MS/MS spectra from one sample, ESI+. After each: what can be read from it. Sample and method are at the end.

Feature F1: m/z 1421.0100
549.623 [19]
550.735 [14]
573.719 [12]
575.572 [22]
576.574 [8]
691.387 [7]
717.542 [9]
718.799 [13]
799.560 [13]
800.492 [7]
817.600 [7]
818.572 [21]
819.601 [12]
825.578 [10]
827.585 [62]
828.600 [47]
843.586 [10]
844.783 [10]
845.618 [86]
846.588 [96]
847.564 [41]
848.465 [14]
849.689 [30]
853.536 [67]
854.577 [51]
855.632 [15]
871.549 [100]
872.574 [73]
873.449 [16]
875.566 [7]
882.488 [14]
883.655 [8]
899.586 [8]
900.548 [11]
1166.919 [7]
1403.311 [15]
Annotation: Tentative composition C77H148NO17P2+. This ion alone may not settle the call. Much of the strong signal is not assigned to this ion. RT = 66.1 min

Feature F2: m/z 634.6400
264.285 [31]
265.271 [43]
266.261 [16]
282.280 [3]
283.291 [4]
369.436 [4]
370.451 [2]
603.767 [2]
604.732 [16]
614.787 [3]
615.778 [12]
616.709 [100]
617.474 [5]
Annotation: Tentative composition C42H82NO2+. What was isolated is the M+2 isotope of that ion. RT = 66.2 min

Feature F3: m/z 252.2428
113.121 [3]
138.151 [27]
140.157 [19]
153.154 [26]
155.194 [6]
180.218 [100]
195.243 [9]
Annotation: The ion is C15H30N3+. This scan alone may not settle the call. Much of the strong signal is not assigned to this ion. RT = 66.3 min

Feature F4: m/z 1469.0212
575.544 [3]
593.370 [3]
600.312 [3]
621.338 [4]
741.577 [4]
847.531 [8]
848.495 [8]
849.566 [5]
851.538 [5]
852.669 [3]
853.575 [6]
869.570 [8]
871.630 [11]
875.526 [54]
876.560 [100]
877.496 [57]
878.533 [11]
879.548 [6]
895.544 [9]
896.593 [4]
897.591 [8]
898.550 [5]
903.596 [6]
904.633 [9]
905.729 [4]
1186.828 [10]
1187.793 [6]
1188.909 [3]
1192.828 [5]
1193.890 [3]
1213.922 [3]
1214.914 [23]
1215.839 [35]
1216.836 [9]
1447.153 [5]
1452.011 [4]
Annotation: Tentative composition C81H148NO17P2+. This scan alone may not settle the call. Much of the strong signal is not assigned to this ion. RT = 66.3 min

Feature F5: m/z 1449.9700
93.070 [5] "C7H9+"
95.085 [16] "C7H11+"
97.101 [6] "C7H13+"
107.085 [4]
109.101 [9] "C8H13+"
111.117 [3]
121.101 [10] "C9H13+"
123.116 [4]
135.117 [9] "C10H15+"
137.132 [3]
149.132 [5] "C11H17+"
163.147 [2]
176.992 [10] "C3H7NaO5P+"
195.002 [7] "C3H9NaO6P+"
237.221 [4]
256.958 [20] "C3H8NaO8P2+"
265.252 [5] "C18H33O+"
274.969 [100] "C3H10NaO9P2+"
573.487 [2]
575.502 [14]
601.518 [12]
603.534 [2]
Annotation: Tentative composition C79H144NaO17P2+. RT = 66.4 min

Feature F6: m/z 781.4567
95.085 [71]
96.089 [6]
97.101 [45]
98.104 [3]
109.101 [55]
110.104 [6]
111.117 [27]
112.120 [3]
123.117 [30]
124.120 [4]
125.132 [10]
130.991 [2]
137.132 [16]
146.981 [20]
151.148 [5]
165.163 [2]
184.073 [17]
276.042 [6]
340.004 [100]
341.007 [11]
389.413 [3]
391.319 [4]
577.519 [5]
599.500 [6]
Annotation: Fragments with one fitting formula: 151.148 C11H19+, 137.132 C10H17+, 125.132 C9H17+, 123.117 C9H15+, 111.117 C8H15+, 109.101 C8H13+, 97.101 C7H13+, 95.085 C7H11+. No confident formula. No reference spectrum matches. RT = 66.4 min

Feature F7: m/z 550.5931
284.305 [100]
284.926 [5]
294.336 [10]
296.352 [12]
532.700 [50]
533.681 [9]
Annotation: The ion is C37H76NO+. This scan alone may not settle the call. RT = 66.5 min

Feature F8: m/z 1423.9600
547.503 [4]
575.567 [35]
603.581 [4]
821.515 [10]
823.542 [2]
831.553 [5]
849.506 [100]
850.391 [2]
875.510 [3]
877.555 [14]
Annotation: Tentative composition C77H142NaO17P2+. This scan alone may not settle the call. Much of the strong signal is not assigned to this ion. RT = 66.7 min

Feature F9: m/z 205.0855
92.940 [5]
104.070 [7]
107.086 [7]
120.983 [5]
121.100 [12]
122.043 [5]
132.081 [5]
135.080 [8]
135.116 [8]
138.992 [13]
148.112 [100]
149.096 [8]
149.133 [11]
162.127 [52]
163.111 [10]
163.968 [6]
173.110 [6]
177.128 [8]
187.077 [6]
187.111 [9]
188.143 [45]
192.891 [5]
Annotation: Tentative composition C12H13O3+. This scan alone may not settle the call. RT = 66.7 min

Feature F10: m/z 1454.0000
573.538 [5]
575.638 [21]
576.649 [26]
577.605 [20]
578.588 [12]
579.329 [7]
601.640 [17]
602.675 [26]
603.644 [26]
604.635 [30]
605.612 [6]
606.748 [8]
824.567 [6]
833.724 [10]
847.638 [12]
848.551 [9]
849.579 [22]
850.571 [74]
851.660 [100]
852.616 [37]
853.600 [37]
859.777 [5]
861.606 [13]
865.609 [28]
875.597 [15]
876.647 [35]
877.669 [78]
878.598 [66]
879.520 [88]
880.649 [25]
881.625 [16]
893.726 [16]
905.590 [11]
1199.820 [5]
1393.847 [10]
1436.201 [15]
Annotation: Tentative composition C81H147O17P2+. This ion alone may not settle the call. Much of the strong signal is not assigned to this ion. RT = 66.7 min

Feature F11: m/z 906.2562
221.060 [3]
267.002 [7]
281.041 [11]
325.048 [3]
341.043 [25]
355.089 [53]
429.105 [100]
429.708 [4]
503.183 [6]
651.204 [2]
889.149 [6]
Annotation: Reads as siloxane background ion. This scan alone may not settle the call. RT = 66.8 min

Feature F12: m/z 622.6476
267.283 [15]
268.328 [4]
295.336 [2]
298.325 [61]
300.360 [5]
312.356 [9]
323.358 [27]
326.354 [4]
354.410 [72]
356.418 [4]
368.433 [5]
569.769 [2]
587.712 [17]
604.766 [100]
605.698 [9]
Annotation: The ion is C41H84NO2+. This scan alone may not settle the call. RT = 66.9 min

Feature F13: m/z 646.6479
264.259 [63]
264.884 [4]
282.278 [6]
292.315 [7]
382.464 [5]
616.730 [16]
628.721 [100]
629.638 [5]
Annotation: The ion is C43H84NO2+. This scan alone may not settle the call. Much of the strong signal is not assigned to this ion. RT = 66.9 min

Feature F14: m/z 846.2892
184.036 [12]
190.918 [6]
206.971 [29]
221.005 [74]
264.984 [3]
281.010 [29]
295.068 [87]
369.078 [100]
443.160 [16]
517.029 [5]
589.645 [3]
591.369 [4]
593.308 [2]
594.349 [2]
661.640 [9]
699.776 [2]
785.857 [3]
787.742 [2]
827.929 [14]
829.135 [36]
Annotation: Reads as siloxane background ion. This scan alone may not settle the call. RT = 66.9 min

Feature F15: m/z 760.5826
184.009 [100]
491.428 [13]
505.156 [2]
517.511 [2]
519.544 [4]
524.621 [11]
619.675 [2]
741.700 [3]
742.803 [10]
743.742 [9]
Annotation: The ion is C42H83NO8P+. This scan alone may not settle the call. RT = 67.1 min

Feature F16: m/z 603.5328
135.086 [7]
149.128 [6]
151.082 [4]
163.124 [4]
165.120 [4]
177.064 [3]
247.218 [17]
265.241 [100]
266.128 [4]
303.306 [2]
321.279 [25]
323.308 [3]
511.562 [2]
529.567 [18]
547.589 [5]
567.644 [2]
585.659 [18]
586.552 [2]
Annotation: Tentative composition C39H71O4+. RT = 67.2 min

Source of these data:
Sample origin: Homo sapiens
Mass spectrometer: LTQ Orbitrap Velos
Sample: treatment: mock infection; time: 36 h; method: lipidomics, positive mode, LTQ Orbitrap Velos, HSS T3 column; extract: MPLEx chloroform/methanol, organic phase; material: primary human airway epithelial cells
Data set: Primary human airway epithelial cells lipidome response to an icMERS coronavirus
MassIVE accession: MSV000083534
